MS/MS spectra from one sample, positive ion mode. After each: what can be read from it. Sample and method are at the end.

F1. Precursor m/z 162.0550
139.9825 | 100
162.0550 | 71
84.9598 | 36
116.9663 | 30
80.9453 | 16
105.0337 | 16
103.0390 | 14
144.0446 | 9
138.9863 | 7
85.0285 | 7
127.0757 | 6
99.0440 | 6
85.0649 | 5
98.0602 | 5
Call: Tentative composition C9H8NO2+. Some main peaks are unassigned, so the spectrum may be mixed. Retention time: 0.8 min.

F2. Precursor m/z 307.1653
307.1652 | 100 "precursor"
207.1131 | 85 "C11H15N2O2+ (loss of C5H8O2)"
100.0757 | 82 "C5H10NO+"
208.1165 | 12
101.0598 | 11 "C5H9O2+"
55.0547 | 9 "C4H7+"
108.0444 | 7 "C6H6NO+ (loss of C10H17NO3)"
101.0791 | 3
70.0654 | 3
83.0493 | 3
126.0552 | 3
72.0811 | 3
Call: Tentative composition C16H23N2O4+. Another ion of the same compound would help confirm this. Estimated probability 0.80. Retention time: 0.8 min.

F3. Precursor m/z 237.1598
237.1597 | 100 "precursor"
137.1077 | 79 "C8H13N2+ (loss of C5H8O2)"
101.0598 | 69 "C5H9O2+ (loss of C8H12N2)"
138.0553 | 46 "C7H8NO2+ (loss of C6H13N)"
192.0658 | 42
55.0547 | 39 "C4H7+ (loss of C9H14N2O2)"
83.0493 | 17 "C5H7O+ (loss of C8H14N2O)"
132.0482 | 8
138.1109 | 8
121.0650 | 8 "C8H9O+ (loss of C5H12N2O)"
59.0496 | 8 "C3H7O+ (loss of C10H14N2O)"
164.0707 | 6 "C9H10NO2+ (loss of C4H11N)"
192.1021 | 5 "C11H14NO2+ (loss of C2H7N)"
175.1235 | 5 "C11H15N2+ (loss of C2H6O2)"
Call: Tentative composition C13H21N2O2+. Estimated probability 0.75. Retention time: 0.8 min.

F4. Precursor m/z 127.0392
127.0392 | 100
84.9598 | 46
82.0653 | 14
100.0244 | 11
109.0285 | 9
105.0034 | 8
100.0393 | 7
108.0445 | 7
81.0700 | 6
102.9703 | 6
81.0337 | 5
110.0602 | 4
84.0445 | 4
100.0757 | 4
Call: Tentative composition C6H7O3+. A better scan would help confirm this. Retention time: 0.8 min.

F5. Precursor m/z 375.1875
375.1874 | 100 "precursor"
86.0966 | 16 "C5H12N+"
226.0819 | 9 "C9H12N3O4+ (loss of C6H15NO3)"
102.0552 | 9 "C4H8NO2+"
84.0445 | 8 "C4H6NO+"
216.0980 | 6 "C8H14N3O4+ (loss of C7H13NO3)"
199.0717 | 6 "C8H11N2O4+ (loss of C7H16N2O3)"
244.0927 | 6 "C9H14N3O5+ (loss of C6H13NO2)"
132.1021 | 5 "C6H14NO2+"
84.0808 | 5 "C5H10N+"
87.0554 | 5 "C3H7N2O+"
116.0707 | 5 "C5H10NO2+"
243.1342 | 3 "C11H19N2O4+ (loss of C4H8N2O3)"
294.1452 | 3 "C14H20N3O4+ (loss of CH7NO3)"
Call: Tentatively Asn-Glu-Ile, CCC(C)C(NC(=O)C(CCC(=O)O)NC(=O)C(N)CC(N)=O)C(=O)O or a related isomer (C15H26N4O7, [M+H]+). Estimated probability 0.52. Retention time: 0.8 min.
Chance of each structure for C15H26N4O7 [M+H]+: 34% Asn-Glu-Ile, CCC(C)C(NC(=O)C(CCC(=O)O)NC(=O)C(N)CC(N)=O)C(=O)O | 3% Asn-Glu-Leu, CC(C)CC(NC(=O)C(CCC(=O)O)NC(=O)C(N)CC(N)=O)C(=O)O | 63% none of these

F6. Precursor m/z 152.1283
73.0650 | 100 "C4H9O+ (loss of C2H9NO2)"
89.0598 | 38 "C4H9O2+ (loss of C2H9NO)"
135.1018 | 26 "C6H15O3+ (loss of NH3)"
59.0496 | 25 "C3H7O+ (loss of C3H11NO2)"
130.0171 | 16
129.0202 | 15
128.0195 | 10
125.0711 | 9
100.0245 | 9
134.0604 | 9
117.0911 | 8 "C6H13O2+ (loss of H2O + NH3)"
102.0220 | 8
110.0601 | 7
107.0492 | 7
Call: [M+NH4]+ of C6H14O3; best candidate, uncertain: 2-(2-Ethoxyethoxy)ethanol, CCOCCOCCO. Likely class: Organooxygen compounds. Estimated probability 0.70. Retention time: 0.8 min.
Chance of each structure for C6H14O3 [M+NH4]+: 70% 2-(2-Ethoxyethoxy)ethanol, CCOCCOCCO | 30% none of these

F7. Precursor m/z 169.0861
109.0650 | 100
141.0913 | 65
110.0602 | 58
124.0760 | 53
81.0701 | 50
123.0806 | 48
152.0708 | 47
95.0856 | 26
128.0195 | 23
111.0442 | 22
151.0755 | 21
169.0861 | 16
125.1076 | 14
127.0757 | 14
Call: Precursor loses CO to 141.0913, CH2O2 to 123.0806, C2H4O2 to 109.0650, C2H2O3 to 95.0856. Low-mass fragments fit 141.0913 C8H13O2+, 127.0757 C7H11O2+, 124.0760 C7H10NO+, 123.0806 C8H11O+, 111.0442 C6H7O2+, 110.0602 C6H8NO+, 109.0650 C7H9O+, 95.0856 C7H11+, 81.0701 C6H9+. Retention time: 0.8 min.

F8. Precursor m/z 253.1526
253.1530 | 100 "precursor"
140.0345 | 40
166.0864 | 36 "C9H12NO2+ (loss of C2H10NNaO)"
160.0758 | 32
137.0601 | 25 "C8H9O2+ (loss of C3H13N2NaO)"
120.0810 | 24 "C8H10N+ (loss of C3H12NNaO3)"
60.0449 | 21 "C2H6NO+ (loss of C9H16NNaO2)"
140.0685 | 13 "C5H11NNaO2+ (loss of C6H11NO)"
118.0862 | 13 "C5H12NO2+ (loss of C6H10NNaO)"
207.1132 | 11
236.1285 | 11
148.1123 | 10 "C10H14N+ (loss of CH8NNaO3)"
101.0598 | 9 "C5H9O2+ (loss of C6H13N2NaO)"
236.1030 | 9
Call: C11H22N2NaO3+; most likely C11H22N2O3 as [M+Na]+. No structure assigned. A better scan would help confirm this. Estimated probability 0.75. Retention time: 0.9 min.
